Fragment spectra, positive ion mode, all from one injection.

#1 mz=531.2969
strong (>20%): 281.225 [C21H29+],381.314 [C24H45OS+],382.315,397.303,399.322,400.329. medium (5-20%): 159.119 [C9H19S+],175.146 [C13H19+],199.149,201.164 [C15H21+],213.162 [C16H21+],231.174 [C16H23O+],253.195,255.209 [C19H27+],299.234 [C21H31O+],363.302,379.297,417.332.
-> The ion is C27H47O8S+. Likely class: Steroids and steroid derivatives. It comes off at 290 s.

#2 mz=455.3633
strong (>20%): 130.063,144.082 [C10H10N+],168.079 [C12H10N+],378.308,382.342 [C27H44N+ (loss of C2H3NO2)],383.351,438.337 [C29H44NO2+ (loss of NH3)],439.329 [C28H43N2O2+ (loss of CH4)]. medium (5-20%): 169.078 [C11H9N2+],182.099,184.078,196.110 [C14H14N+],228.105,379.300 [C27H39O+ (loss of C2H8N2O)],380.329 [C27H42N+ (loss of C2H5NO2)],392.311,392.344,393.332.
-> Ion C29H47N2O2+, likely [M+H]+ of C29H46N2O2; structure open. A better scan would help confirm this. It comes off at 408 s.
Ranked candidates for C29H46N2O2 [M+H]+: 0.18 CCCCCCCCCCCCCCCCCC1NC(C(=O)O)Cc2c1[nH]c1ccccc21 (in silico) | 0.82 something else

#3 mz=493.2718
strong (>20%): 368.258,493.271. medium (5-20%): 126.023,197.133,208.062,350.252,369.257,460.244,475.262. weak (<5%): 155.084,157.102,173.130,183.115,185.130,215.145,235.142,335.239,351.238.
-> Formula candidates: C26H41N2O5S+ (score 0.35, explains 95%); C22H41N2O10+ (score 0.14, explains 97%); C29H37N2O5+ (score 0.13, explains 100%). Neutral losses: H2O to 475.262. It comes off at 208 s.

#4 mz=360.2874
strong (>20%): 107.085 [C8H11+],121.100 [C9H13+],133.098,135.118 [C10H15+],145.099,147.118 [C11H15+],159.114,161.133 [C12H17+],173.133 [C13H17+],175.147 [C13H19+],187.148 [C14H19+],199.150 [C15H19+],201.163 [C15H21+],283.243 [C21H31+ (loss of C2H7NO2)],284.241,307.240 [C23H31+ (loss of 2 H2O + NH3)],325.250 [C23H33O+ (loss of H2O + NH3)],342.275 [C23H36NO+ (loss of H2O)].
-> [M+H-H2O]+ of C23H39NO3; best candidate, uncertain: CC(CC(N)=O)C1CCC2C3C(O)CC4CC(O)CCC4(C)C3CCC12C. Likely class: Steroids and steroid derivatives. It comes off at 274 s.
Ranked candidates for C23H39NO3 [M+H-H2O]+: 0.62 CC(CC(N)=O)C1CCC2C3C(O)CC4CC(O)CCC4(C)C3CCC12C | 0.07 CC(CC(N)=O)C1CCC2C3CCC4CC(O)CCC4(C)C3CC(O)C12C | 0.31 something else

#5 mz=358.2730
strong (>20%): 159.117 [C12H15+],185.134 [C14H17+],199.147 [C15H19+],281.226 [C21H29+ (loss of C2H7NO2)],282.232,323.236 [C23H31O+ (loss of H2O + NH3)],340.260 [C23H34NO+ (loss of H2O)]. medium (5-20%): 119.084 [C9H11+],133.099,145.101 [C11H13+],147.112,161.133 [C12H17+],173.128,187.146 [C14H19+],213.161,279.214,299.236 [C21H31O+ (loss of C2H5NO)],305.223 [C23H29+ (loss of 2 H2O + NH3)].
-> Tentative composition C23H36NO2+. It comes off at 256 s.

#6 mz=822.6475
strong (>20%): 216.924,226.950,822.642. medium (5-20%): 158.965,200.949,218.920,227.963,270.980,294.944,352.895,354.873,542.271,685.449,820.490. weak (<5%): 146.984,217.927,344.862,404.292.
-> Tentative composition C46H89NNaO9+. This ion alone may not settle the call. It comes off at 608 s.

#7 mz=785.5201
strong (>20%): 315.230 [C21H31O2+],339.233 [C23H31O2+],357.241 [C23H33O3+],375.252 [C23H35O4+],376.253,393.266 [C23H37O5+],462.263. medium (5-20%): 121.103,340.233,355.236,355.254,356.265,358.243,377.252 [C19H37O7+],463.276,480.267,481.282 [C26H41O8+],520.273.
-> Tentative composition C46H73O10+. This ion alone may not settle the call. It comes off at 264 s.

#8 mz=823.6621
strong (>20%): 184.072 [C5H15NO4P+]. medium (5-20%): 146.980,148.008,185.078,226.953,484.242,640.598,641.604,764.596 [C45H83NO6P+ (loss of C3H9N)],765.561,765.620. weak (<5%): 97.105,150.003,200.961,425.203,542.256,756.517,766.587.
-> A weak lead: SM 43:4;O2, C48H91N2O6P, [M+H]+. It comes off at 508 s.

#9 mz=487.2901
strong (>20%): 263.046,319.107 [C17H20O4P+],375.171 [C21H28O4P+]. medium (5-20%): 264.051,319.049,320.109,376.172,431.228. weak (<5%): 105.053,281.054,393.170.
-> [M+H]+ of C29H43O4P; best candidate, uncertain: CC(C)(C)c1cc2c(c(C(C)(C)C)c1)OP(=O)(O)Oc1c(cc(C(C)(C)C)cc1C(C)(C)C)C2. Likely class: Organic phosphoric acids and derivatives. It comes off at 425 s.
Ranked candidates for C29H43O4P [M+H]+: 0.52 CC(C)(C)c1cc2c(c(C(C)(C)C)c1)OP(=O)(O)Oc1c(cc(C(C)(C)C)cc1C(C)(C)C)C2 | 0.04 CC(C)(C)c1ccc2c(C(C)(C)C)c1Cc1c(C(C)(C)C)ccc(c1C(C)(C)C)OP(=O)(O)O2 | 0.04 COP1(=O)Oc2c(cc(C(C)(C)C)cc2C(C)(C)C)-c2cc(C(C)(C)C)cc(C(C)(C)C)c2O1 | 0.04 CC(C)(C)c1cc2c(c(C(C)(C)C)c1)Cc1c(cc(C(C)(C)C)cc1C(C)(C)C)OP(=O)(O)O2 | 0.36 something else

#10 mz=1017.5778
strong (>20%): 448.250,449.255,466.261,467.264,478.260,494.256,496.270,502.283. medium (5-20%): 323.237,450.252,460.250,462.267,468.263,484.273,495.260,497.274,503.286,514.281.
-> Tentative composition C46H89N4O16S2+. This ion alone may not settle the call. It comes off at 236 s.

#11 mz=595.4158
strong (>20%): 309.202,310.206,369.350. medium (5-20%): 135.002,143.063,161.117 [C8H17O3+],164.921,184.068,221.154 [C14H21O2+],257.222,309.114,329.242 [C20H34NaO2+],464.272. weak (<5%): 199.159,207.105,215.181 [C16H23+],217.186,463.239.
-> Tentative composition C32H60NaO8+. A better scan would help confirm this. It comes off at 406 s.

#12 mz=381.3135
strong (>20%): 109.103,114.054,119.089,145.101 [C11H13+],157.100 [C12H13+],159.115 [C12H15+],163.145,185.132 [C14H17+],201.165 [C15H21+],213.161 [C16H21+],215.179 [C16H23+],227.178 [C17H23+],253.189,255.207,269.222,363.308 [C27H39+ (loss of H2O)],381.317 [precursor]. medium (5-20%): 187.145.
-> Tentative composition C27H41O+. It comes off at 379 s.
Ranked candidates for C27H40O [M+H]+: 0.14 CC(=CC=CC(C)C1CCC2C3=CC=C4CCCCC4(C)C3CCC21C)CO | 0.05 C=C(C)C=CCC(C)C1CCC2C3CC=C4CC(O)CCC4(C)C3=CCC12C | 0.05 CC(C)=CC=CC(C)C1CCC2C3=CC=C4CCCC(O)C4(C)C3CCC21C | 0.03 CC(C)=CC=CC(C)C1CCC2C3=CC=C4CC(O)CCC4(C)C3CCC21C | 0.03 CC#CCCCC(C)C1CCC2C3=CC=C4CC(O)CCC4(C)C3CCC21C | 0.70 something else

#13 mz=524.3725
strong (>20%): 124.042,133.102 [C10H13+],148.003,159.117 [C12H15+],253.191 [C12H30O3P+],254.198,255.208 [C19H27+],256.208 [C18H26N+],365.319 [C20H46O3P+],486.258,524.376 [precursor]. medium (5-20%): 95.085 [C7H11+],147.119,161.133 [C12H17+],173.130,213.151,215.177 [C16H23+],427.316 [C21H48O6P+ (loss of C5H7NO)].
-> Tentative composition C26H55NO7P+. A better scan would help confirm this. It comes off at 313 s.

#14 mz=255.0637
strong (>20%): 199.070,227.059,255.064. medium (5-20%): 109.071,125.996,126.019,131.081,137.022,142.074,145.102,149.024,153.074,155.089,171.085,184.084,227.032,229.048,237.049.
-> Tentative composition C15H11O4+. It comes off at 229 s.

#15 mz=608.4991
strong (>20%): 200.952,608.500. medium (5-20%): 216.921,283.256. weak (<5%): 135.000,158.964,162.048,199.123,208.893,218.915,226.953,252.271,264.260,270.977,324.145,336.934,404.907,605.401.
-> Tentative composition C37H67O6+. What was isolated is the M+1 isotope of that ion. It comes off at 543 s.

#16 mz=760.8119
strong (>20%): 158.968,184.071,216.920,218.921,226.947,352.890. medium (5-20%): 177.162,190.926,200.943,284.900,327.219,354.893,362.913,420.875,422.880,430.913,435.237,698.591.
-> Likely salt cluster ion: C10H10O20ClNa12+. It comes off at 582 s.

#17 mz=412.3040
strong (>20%): 105.069 [C8H9+],107.088,109.100 [C8H13+],121.100 [C9H13+],123.115 [C9H15+],135.115 [C10H15+],144.101 [C7H14NO2+],149.127,191.178 [C14H23+],209.189 [C14H25O+],355.259,356.267,412.307 [precursor]. medium (5-20%): 145.103,147.114,157.104,192.187,213.162 [C16H21+].
-> Tentative composition C23H42NO5+. A better scan would help confirm this. It comes off at 315 s.

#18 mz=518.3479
strong (>20%): 147.120 [C8H19S+],189.163 [C14H21+],203.180 [C15H23+],215.177 [C16H23+],243.211,465.302 [C27H45O4S+ (loss of 2 H2O + NH3)],466.303. medium (5-20%): 109.100 [C8H13+],121.097,135.115 [C10H15+],161.131 [C12H17+],175.152 [C10H23S+],201.166,229.189,257.226 [C19H29+],303.162 [C15H27O4S+],367.340 [C24H47S+],383.224.
-> Tentative composition C27H52NO6S+. It comes off at 368 s.
Ranked candidates for C27H48O6S [M+NH4]+: 0.11 CC(CCCC(C)C1CCC2C3C(O)CC4CC(O)CCC4(C)C3CCC12C)COS(=O)(=O)O (in silico) | 0.89 something else

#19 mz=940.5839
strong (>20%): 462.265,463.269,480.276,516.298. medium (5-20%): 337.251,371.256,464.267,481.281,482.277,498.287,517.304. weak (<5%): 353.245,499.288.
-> Tentative composition C52H82N3O12+. This ion alone may not settle the call. It comes off at 257 s.

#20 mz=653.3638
strong (>20%): 195.112 [C10H15N2O2+],213.123 [C10H17N2O3+],247.142,310.172 [C10H24N5O6+],311.172,407.226,408.231. medium (5-20%): 126.026,126.052,167.117 [C9H15N2O+],176.132,214.133 [C13H16N3+],219.154 [C7H19N6O2+],310.121,341.095,367.237,407.166,588.361.
-> Tentative composition C34H49N6O7+. It comes off at 192 s.

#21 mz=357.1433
strong (>20%): 105.034 [C7H5O+],121.027 [C7H5O2+]. medium (5-20%): 126.022,169.102 [C13H13+],170.060 [C11H8NO+],171.116 [C13H15+],174.089,179.107 [C11H15O2+],196.055,199.177,208.072,223.065. weak (<5%): 155.061 [C10H7N2+],165.131,190.051 [C10H8NO3+],212.123,225.122 [C11H17N2O3+],239.073.
-> Tentative composition C19H21N2O5+. A better scan would help confirm this. It comes off at 213 s.

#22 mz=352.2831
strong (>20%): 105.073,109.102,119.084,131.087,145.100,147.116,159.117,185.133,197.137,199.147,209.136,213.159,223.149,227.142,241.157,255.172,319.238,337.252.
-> Tentative composition C21H38NO3+. Much of the strong signal is not assigned to this ion. It comes off at 318 s.

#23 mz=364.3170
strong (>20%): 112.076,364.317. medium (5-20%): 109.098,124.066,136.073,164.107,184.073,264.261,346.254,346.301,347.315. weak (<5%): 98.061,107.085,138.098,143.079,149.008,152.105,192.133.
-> Formula candidates: C23H42NO2+ (score 0.21, explains 46%). By mass alone: 98.061 C5H8NO+. It comes off at 468 s.

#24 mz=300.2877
strong (>20%): 252.267 [C17H34N+ (loss of CH4O2)],264.267 [C18H34N+ (loss of 2 H2O)],282.277 [C18H36NO+ (loss of H2O)],283.281. medium (5-20%): 97.101 [C7H13+],107.087 [C8H11+],109.104,253.272,265.268. weak (<5%): 95.083,135.117,262.253.
-> The ion is C18H38NO2+. A better scan would help confirm this. It comes off at 328 s.

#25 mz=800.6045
strong (>20%): 355.261 [C24H35O2+],356.269,373.272 [C24H37O3+],374.276. medium (5-20%): 337.252 [C24H33O+],357.292. weak (<5%): 159.116,247.169,261.184,339.265,375.279,391.282.
-> Tentative composition C48H82NO8+. This ion alone may not settle the call. It comes off at 306 s.

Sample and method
Source given for the study: animalia
MS platform: maXis
Preparation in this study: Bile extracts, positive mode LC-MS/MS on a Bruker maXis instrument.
Material: bile
Method: positive mode LC-MS/MS, maXis
Data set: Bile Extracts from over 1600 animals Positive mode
Keywords: Bile Acids, Animals, Bile Salts
